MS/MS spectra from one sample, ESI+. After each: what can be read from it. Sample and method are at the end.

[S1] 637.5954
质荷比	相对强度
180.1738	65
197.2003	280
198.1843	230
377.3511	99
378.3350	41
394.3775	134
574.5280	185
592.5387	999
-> Formula: undetermined. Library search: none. Retention 652 s.

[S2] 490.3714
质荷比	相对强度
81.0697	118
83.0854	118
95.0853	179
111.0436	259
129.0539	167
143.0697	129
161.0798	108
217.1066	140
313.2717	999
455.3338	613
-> By mass alone: 143.0697 C7H11O3+, 129.0539 C6H9O3+, 111.0436 C6H7O2+, 95.0853 C7H11+, 83.0854 C6H11+, 81.0697 C6H9+. Formula: undetermined. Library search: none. Retention 691 s.

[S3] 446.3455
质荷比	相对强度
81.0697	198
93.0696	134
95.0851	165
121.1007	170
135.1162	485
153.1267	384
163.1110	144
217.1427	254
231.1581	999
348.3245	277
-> By mass alone: 163.1110 C11H15O+, 153.1267 C10H17O+, 135.1162 C10H15+, 121.1007 C9H13+, 95.0851 C7H11+, 93.0696 C7H9+, 81.0697 C6H9+. Formula: undetermined. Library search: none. Retention 674 s.

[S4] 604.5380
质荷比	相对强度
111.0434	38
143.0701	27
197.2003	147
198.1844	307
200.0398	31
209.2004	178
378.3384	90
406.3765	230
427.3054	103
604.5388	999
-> By mass alone: 143.0701 C7H11O3+, 111.0434 C6H7O2+. Formula: undetermined. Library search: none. Retention 680 s.

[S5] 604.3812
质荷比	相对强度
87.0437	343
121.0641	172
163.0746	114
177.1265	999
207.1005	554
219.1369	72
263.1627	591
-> By mass alone: 121.0641 C8H9O+, 87.0437 C4H7O2+. Formula: undetermined. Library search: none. Retention 638 s.

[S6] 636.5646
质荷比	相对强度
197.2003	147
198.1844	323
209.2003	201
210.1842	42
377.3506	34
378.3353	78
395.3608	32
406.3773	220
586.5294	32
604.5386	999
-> Formula: undetermined. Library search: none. Retention 680 s.

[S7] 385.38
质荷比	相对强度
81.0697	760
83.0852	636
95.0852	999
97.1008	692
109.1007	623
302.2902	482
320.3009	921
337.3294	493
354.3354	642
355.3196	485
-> By mass alone: 109.1007 C8H13+, 97.1008 C7H13+, 95.0852 C7H11+, 83.0852 C6H11+, 81.0697 C6H9+. Formula: undetermined. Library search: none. Retention 672 s.

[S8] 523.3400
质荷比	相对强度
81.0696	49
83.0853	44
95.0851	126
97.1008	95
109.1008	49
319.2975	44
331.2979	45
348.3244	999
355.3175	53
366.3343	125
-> By mass alone: 97.1008 C7H13+, 95.0851 C7H11+. Formula: undetermined. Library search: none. Retention 675 s.

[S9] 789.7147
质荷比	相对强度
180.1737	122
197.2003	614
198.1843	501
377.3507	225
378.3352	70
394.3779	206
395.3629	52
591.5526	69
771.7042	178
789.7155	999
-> Formula: undetermined. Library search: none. Retention 716 s.

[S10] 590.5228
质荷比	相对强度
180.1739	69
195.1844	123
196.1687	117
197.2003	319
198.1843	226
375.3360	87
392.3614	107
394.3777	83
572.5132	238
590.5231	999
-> Formula: undetermined. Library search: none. Retention 644 s.

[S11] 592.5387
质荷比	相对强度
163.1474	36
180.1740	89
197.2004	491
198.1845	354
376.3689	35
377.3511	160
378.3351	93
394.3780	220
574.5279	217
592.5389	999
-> By mass alone: 163.1474 C12H19+. Formula: undetermined. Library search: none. Retention 787 s.

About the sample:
Source given for the study: environmental samples
Instrument: Q Exactive
Sample: setting: Amazon rain-forest soil; material: soil dissolved organic matter; extract: solid phase extraction (PPL), methanol; method: C18 reverse phase, positive mode, Q Exactive
Study: Soil DOM
Accession: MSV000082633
